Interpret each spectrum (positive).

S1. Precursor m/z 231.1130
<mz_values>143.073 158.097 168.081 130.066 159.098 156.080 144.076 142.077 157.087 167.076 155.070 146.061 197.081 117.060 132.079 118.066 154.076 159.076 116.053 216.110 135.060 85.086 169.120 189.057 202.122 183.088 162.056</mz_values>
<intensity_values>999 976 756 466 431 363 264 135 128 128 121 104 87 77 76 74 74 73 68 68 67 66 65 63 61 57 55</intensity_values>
<annotation>"C10H9N+•" "C11H12N+" "C12H10N+" "C9H8N+ indolylmethyl (quinolinium)" "" "" "" "" "" "" "" "C9H8NO+" "" "" "" "C8H8N+" "" "" "" "" "" "" "" "" "" "" ""</annotation>
Which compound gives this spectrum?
Likely Tetrahydroharman-3-carboxylic acid, CC1NC(C(=O)O)Cc2c1[nH]c1ccccc21 (C13H14N2O2, [M+H]+). Class: Harmala alkaloids. This scan alone may not settle the call. It comes off at 2.2 min.
Ranked candidates for C13H14N2O2 [M+H]+: Tetrahydroharman-3-carboxylic acid, CC1NC(C(=O)O)Cc2c1[nH]c1ccccc21, p=0.80; none of these, p=0.20

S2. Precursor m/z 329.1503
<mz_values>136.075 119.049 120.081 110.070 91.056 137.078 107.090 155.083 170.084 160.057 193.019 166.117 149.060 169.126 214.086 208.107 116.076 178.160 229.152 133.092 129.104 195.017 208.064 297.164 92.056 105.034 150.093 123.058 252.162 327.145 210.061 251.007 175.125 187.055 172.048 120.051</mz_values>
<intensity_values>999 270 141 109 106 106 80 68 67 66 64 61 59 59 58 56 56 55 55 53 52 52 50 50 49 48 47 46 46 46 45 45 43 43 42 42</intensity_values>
<annotation>"C8H10NO+" "C8H7O+" "C8H10N+" "" "" "" "" "" "" "" "" "" "C9H9O2+" "" "C13H12NO2+" "" "" "" "" "" "" "" "" "" "" "C7H5O+" "" "" "" "" "" "" "" "" "" ""</annotation>
Identity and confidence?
Tentatively Tyr-Phe, NC(Cc1ccc(O)cc1)C(=O)NC(Cc1ccccc1)C(=O)O or a related isomer (C18H20N2O4, [M+H]+). Class: Carboxylic acids and derivatives. It comes off at 2.6 min.

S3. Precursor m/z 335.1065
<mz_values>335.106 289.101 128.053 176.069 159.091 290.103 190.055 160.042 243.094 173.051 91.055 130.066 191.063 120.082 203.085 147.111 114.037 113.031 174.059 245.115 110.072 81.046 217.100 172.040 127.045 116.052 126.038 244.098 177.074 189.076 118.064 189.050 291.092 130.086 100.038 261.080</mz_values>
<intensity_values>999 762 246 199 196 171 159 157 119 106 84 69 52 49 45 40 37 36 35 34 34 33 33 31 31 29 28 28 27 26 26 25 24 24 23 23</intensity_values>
<annotation>"precursor" "C15H17N2O2S+" "C6H10NS+" "" "C10H11N2+" "" "C10H10N2S+•" "C6H10NO2S+" "C14H15N2S+" "" "C7H7+" "" "C10H11N2S+" "" "C8H15N2O2S+" "" "C5H8NS+" "" "C7H12NO2S+" "" "" "" "" "C10H6NO2+" "" "" "" "" "" "" "" "" "" "" "" ""</annotation>
What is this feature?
[M+H]+ of C16H18N2O4S; probably Penicillin G, CC1(C)SC2C(NC(=O)Cc3ccccc3)C(=O)N2C1C(=O)O or a near isomer. It comes off at 2.7 min.
Ranked candidates for C16H18N2O4S [M+H]+: Penicillin G, CC1(C)SC2C(NC(=O)Cc3ccccc3)C(=O)N2C1C(=O)O, p=0.80; benzylpenillic acid, CC1(C)SC2C(C(=O)O)N=C(Cc3ccccc3)N2C1C(=O)O, p=0.06; none of these, p=0.14

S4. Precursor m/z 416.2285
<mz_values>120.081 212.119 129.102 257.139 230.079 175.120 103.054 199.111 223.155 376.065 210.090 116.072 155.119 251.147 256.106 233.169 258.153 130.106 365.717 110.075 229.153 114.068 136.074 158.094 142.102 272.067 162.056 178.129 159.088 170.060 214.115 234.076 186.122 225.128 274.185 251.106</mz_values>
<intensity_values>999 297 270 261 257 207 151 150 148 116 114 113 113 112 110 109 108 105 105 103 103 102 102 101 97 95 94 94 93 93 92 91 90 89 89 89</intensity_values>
<annotation>"C8H10N+" "C13H14N3+" "C6H13N2O+" "C14H17N4O+" "" "" "C8H7+" "C14H15O+" "C11H19N4O+" "" "C12H10N4+•" "" "C8H15N2O+" "" "" "" "" "" "" "" "" "" "C6H8N4+•" "" "" "C13H10N3O4+" "" "C5H16N5O2+" "C5H11N4O2+" "C11H8NO+" "" "C12H12NO4+" "" "C16H17O+" "" ""</annotation>
Which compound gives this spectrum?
Best ion formula, uncertain: C21H30N5O4+. It comes off at 2.8 min.
Ranked candidates for C21H29N5O4 [M+H]+: CC(C)CC(NC(=O)C(Cc1cnc[nH]1)NC(=O)C(N)Cc1ccccc1)C(=O)O, p=0.20; CCC(C)C(NC(=O)C(Cc1cnc[nH]1)NC(=O)C(N)Cc1ccccc1)C(=O)O, p=0.12; CC(C)CC(NC(=O)C(Cc1ccccc1)NC(=O)C(N)Cc1cnc[nH]1)C(=O)O, p=0.07; CC(C)CC(N)C(=O)NC(Cc1ccccc1)C(=O)NC(Cc1cnc[nH]1)C(=O)O, p=0.05; none of these, p=0.56

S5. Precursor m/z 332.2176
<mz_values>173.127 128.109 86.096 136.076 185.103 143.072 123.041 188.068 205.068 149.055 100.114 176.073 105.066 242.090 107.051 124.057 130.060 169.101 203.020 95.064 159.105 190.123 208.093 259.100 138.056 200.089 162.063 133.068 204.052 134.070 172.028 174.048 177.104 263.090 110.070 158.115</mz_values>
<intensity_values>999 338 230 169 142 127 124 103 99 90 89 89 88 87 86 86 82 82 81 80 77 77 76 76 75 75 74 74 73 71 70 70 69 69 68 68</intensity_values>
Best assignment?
Ion formula C15H30N3O5+; adduct and structure open. This scan alone may not settle the call. It comes off at 3.0 min.

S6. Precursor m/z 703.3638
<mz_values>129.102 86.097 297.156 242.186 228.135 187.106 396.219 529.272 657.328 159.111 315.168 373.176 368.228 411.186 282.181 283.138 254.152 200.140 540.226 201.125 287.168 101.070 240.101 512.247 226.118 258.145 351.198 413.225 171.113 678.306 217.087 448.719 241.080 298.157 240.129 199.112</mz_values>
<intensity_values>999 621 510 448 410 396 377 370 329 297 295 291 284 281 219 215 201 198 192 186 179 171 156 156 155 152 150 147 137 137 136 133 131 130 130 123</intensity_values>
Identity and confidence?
Small ions: 171.113 C8H15N2O2+, 129.102 C6H13N2O+, 86.097 C5H12N+. Possible markers: 86.097 (leucine or isoleucine immonium). It comes off at 3.1 min.

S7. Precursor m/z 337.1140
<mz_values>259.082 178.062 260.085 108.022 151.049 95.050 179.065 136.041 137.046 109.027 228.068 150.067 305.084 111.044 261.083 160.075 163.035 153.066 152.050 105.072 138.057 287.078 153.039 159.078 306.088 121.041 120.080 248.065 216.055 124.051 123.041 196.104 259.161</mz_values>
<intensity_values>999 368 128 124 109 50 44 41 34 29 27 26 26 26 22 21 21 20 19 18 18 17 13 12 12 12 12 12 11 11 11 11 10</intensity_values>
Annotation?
Candidate ion formulas, none certain: C14H17N4O6+ 0.31. It comes off at 3.1 min.

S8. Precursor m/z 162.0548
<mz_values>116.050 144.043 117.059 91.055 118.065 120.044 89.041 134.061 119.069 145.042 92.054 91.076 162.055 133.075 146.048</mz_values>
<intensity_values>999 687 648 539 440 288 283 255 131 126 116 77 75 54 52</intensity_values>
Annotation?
Ion formula C9H8NO2+; adduct and structure open. This scan alone may not settle the call. It comes off at 3.1 min.

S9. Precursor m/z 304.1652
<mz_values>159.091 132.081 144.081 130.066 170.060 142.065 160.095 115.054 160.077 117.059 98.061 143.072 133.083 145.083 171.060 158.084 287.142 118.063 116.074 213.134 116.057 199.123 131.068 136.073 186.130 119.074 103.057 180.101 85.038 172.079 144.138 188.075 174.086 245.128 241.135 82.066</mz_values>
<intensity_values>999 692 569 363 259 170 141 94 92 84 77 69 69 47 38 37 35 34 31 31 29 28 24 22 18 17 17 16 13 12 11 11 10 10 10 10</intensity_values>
<annotation>"C10H11N2+" "C9H10N+" "C10H10N+" "C9H8N+" "C11H8NO+" "C10H8N+" "" "C9H7+" "" "" "C5H8NO+" "" "" "" "" "" "" "" "" "" "" "" "" "" "" "" "" "" "" "" "" "" "" "" "" ""</annotation>
Which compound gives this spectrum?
Tentatively tryptophylvaline, CC(C)C(NC(=O)C(N)Cc1c[nH]c2ccccc12)C(=O)O or a related isomer (C16H21N3O3, [M+H]+). Class: Carboxylic acids and derivatives. It comes off at 3.3 min.
Ranked candidates for C16H21N3O3 [M+H]+: tryptophylvaline, CC(C)C(NC(=O)C(N)Cc1c[nH]c2ccccc12)C(=O)O, p=0.41; none of these, p=0.59

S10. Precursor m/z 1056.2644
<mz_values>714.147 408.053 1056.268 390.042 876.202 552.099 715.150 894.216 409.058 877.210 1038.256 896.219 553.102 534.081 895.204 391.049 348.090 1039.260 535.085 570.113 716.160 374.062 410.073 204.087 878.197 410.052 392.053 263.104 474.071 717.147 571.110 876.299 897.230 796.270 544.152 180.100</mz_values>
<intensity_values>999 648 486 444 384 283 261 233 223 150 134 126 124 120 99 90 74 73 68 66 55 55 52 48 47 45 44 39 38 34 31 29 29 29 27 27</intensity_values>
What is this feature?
Precursor loses H2O to 1038.256, C6H12O6 to 876.202. It comes off at 3.3 min.

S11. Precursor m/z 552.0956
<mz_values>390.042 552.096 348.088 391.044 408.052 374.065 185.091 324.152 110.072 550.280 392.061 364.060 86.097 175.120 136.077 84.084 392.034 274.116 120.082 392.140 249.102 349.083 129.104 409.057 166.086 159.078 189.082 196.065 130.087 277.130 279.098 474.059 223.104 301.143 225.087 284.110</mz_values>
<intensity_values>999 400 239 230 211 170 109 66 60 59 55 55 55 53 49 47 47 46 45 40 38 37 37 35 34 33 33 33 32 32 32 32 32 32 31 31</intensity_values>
<annotation>"C21H12NO5S+" "precursor" "" "" "C18H16O9S+•" "C21H12NO6+" "" "" "" "" "C17H14NO10+" "" "" "" "" "" "" "" "" "" "" "" "" "" "" "" "" "" "" "" "" "" "" "" "" ""</annotation>
Identity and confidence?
Best ion formula, uncertain: C27H22NO10S+. It comes off at 3.4 min.

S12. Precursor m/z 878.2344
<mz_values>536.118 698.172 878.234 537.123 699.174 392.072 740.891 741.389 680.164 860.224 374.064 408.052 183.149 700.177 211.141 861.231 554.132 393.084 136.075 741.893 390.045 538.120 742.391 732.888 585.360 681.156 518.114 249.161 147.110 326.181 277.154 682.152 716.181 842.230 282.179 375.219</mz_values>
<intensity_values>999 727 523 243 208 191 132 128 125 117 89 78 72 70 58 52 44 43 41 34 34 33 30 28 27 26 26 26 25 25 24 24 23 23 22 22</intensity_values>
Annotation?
Precursor loses H2O to 860.224, C6H12O6 to 698.172. It comes off at 3.4 min.

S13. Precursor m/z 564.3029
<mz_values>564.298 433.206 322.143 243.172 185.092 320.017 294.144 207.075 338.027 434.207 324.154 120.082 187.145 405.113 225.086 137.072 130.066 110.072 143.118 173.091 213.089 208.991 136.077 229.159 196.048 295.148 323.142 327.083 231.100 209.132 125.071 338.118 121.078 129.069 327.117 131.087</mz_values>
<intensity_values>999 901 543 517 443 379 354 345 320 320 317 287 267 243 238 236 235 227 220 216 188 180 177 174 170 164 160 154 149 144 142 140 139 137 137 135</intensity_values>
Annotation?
Small ions: 143.118 C7H15N2O+, 125.071 C6H9N2O+. It comes off at 3.5 min.

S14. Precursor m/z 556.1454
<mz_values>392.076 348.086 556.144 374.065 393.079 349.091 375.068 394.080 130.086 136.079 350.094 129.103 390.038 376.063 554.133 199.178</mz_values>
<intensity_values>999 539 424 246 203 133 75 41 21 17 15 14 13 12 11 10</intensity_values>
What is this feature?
Candidate ion formulas, none certain: C22H31NNaO12S+ 0.22. It comes off at 3.5 min.

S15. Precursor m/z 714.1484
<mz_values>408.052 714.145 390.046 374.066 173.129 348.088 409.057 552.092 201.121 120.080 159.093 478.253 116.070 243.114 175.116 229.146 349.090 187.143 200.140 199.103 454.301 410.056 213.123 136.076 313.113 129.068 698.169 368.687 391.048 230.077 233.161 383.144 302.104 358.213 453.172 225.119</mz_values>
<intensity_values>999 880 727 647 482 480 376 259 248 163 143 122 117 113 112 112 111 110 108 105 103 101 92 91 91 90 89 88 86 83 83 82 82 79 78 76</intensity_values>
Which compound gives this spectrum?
Small ions: 173.129 C8H17N2O2+, 136.076 C8H10NO+. It comes off at 3.6 min.

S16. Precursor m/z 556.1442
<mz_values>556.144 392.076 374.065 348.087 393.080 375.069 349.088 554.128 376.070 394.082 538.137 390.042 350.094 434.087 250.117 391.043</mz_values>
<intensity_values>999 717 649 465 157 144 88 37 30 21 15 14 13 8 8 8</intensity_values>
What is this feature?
Candidate ion formulas, none certain: C19H30N3O14S+ 0.35. It comes off at 3.6 min.

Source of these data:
Species: Mus musculus
MS platform: impact
Sample: method: C18 RP-UHPLC, Bruker Maxis Impact, positive ESI; health: healthy; extract: methanol-water (1:1); material: caecum tissue
Title: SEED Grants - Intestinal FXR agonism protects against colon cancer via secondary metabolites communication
Keywords: SEED Grants, Mouse, GNPS, Metabolomics
Accession: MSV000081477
